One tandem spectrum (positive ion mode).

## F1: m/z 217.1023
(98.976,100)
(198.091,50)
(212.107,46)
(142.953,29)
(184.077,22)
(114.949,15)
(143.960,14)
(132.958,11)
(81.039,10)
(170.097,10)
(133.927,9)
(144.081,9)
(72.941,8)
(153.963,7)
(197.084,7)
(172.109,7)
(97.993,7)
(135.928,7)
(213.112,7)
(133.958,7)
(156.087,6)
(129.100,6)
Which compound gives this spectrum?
No annotation. tR 139 s.

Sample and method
MS platform: impact
Study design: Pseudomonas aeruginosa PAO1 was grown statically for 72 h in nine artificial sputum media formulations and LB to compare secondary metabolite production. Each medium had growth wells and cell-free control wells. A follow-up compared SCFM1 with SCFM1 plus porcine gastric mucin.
Time: 72 h
Setting: static 24-well plate, 37 C
Medium: Soothill artificial sputum medium
Run type: medium control
Study: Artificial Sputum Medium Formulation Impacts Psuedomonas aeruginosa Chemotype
Tags: artificial sputum medium, ASM, Biofilm
Repository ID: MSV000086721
